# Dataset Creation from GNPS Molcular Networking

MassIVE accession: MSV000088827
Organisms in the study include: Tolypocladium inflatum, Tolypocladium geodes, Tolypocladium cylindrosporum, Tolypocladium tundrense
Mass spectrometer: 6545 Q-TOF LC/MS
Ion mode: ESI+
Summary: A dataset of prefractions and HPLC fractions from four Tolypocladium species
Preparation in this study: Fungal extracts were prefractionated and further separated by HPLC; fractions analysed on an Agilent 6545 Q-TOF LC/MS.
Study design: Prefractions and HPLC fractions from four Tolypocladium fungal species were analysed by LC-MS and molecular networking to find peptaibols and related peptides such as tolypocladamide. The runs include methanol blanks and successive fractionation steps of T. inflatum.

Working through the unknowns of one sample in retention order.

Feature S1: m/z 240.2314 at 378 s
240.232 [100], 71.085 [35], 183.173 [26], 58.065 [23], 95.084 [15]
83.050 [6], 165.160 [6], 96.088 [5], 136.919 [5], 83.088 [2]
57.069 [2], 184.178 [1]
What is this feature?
C15H30NO+; most likely C15H29NO as [M+H]+. No structure assigned.

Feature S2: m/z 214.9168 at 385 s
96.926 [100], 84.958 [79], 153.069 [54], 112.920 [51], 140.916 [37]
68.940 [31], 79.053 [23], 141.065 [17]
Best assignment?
Reads as inorganic or metal-containing ion. (p = 0.80)

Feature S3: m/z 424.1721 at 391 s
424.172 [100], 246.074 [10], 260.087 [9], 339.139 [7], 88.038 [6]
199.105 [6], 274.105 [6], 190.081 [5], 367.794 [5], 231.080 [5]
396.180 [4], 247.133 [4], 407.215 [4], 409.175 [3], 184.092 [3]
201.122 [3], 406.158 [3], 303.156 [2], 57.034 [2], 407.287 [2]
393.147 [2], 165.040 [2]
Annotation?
By mass alone: 88.038 C3H6NO2+, 57.034 C3H5O+. Formula: undetermined. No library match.

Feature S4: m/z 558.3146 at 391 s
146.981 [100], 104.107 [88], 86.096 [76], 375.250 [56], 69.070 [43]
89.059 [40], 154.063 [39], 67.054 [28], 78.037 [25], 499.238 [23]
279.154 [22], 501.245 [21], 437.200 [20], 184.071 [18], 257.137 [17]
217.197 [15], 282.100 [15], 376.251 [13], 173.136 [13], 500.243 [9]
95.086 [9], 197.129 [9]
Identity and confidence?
Tentative composition C26H50NNaO8P+. (p = 0.53).
Peak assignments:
67.054: C5H7+
69.070: C5H9+
86.096: C5H12N+
89.059: C4H9O2+
95.086: C7H11+
104.107: C5H14NO+
146.981: C2H5NaO4P+
257.137: C13H21O5+

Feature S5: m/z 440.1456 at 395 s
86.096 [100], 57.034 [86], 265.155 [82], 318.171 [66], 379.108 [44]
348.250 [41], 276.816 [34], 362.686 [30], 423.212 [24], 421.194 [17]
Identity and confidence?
By mass alone: 86.096 C5H12N+, 57.034 C3H5O+. Possible markers: 86.096 (leucine or isoleucine immonium). Formula: undetermined. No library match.

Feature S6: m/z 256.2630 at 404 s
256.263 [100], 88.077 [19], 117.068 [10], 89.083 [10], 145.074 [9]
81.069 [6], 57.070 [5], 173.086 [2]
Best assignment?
C16H34NO+; most likely C16H33NO as [M+H]+. No structure assigned.

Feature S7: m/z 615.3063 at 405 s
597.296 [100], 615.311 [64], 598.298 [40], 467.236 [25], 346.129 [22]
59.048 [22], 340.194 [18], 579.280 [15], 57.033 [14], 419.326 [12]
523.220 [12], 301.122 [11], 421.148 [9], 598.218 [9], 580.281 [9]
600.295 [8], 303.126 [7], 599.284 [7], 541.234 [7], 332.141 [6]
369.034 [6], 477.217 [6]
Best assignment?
Mass differences fit H2O to 597.296. By mass alone: 57.033 C3H5O+. Formula: undetermined. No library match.

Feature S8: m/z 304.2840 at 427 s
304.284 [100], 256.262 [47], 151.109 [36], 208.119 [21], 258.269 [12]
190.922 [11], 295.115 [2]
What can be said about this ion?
Tentative composition C17H38NO3+.
